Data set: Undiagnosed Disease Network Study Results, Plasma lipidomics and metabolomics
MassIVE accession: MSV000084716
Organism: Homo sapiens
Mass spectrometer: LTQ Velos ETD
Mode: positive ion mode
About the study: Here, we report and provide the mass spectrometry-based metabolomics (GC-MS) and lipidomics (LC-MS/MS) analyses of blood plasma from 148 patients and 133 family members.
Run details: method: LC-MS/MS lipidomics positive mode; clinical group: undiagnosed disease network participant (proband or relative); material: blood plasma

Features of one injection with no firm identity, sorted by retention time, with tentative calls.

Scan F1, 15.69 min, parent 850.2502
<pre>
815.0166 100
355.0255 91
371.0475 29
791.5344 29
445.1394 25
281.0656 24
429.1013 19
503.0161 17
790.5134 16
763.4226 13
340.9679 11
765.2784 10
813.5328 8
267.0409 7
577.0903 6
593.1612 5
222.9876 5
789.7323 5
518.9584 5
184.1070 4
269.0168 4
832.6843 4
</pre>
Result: Reads as siloxane background ion. This scan alone may not settle the call. (p = 0.93)

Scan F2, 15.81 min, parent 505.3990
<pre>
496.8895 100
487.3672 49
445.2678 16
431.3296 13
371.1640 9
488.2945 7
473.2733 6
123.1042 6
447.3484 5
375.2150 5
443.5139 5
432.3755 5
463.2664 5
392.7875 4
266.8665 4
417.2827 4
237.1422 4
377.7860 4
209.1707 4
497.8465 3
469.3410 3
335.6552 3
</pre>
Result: Tentative composition C30H53N2O4+. This scan alone may not settle the call. Some main peaks are unassigned, so the spectrum may be mixed.

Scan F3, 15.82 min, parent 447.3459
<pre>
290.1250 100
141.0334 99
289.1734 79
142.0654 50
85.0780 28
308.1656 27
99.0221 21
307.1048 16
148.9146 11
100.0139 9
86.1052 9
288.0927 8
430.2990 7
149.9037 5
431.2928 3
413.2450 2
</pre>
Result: Likely formula C28H46O4 ([M+H]+, ion C28H47O4+). Some main peaks are unassigned, so the spectrum may be mixed.

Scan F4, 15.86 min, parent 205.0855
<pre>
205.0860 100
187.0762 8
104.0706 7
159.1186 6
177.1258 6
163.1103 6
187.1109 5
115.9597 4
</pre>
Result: Composition C12H13O3+; not identified further. Possibly formed in the source.

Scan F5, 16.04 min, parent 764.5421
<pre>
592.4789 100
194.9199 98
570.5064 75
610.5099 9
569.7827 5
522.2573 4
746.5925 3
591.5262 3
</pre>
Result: Tentative composition C40H79NO10P+. This scan alone may not settle the call.

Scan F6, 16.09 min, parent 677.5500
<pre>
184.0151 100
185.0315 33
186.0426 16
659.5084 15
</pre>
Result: Reads as inorganic or metal-containing ion. This scan alone may not settle the call. (p = 0.78)

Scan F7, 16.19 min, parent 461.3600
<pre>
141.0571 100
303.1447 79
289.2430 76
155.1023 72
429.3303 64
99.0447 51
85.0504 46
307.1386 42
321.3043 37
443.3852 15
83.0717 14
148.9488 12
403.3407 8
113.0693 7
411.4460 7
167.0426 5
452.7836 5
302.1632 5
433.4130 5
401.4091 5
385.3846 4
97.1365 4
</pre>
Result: Tentative composition C29H49O4+. This scan alone may not settle the call. Some main peaks are unassigned, so the spectrum may be mixed.

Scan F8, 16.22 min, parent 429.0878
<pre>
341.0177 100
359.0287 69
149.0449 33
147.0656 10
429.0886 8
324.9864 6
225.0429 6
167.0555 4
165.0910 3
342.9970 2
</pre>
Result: Reads as siloxane background ion. (p = 0.95)
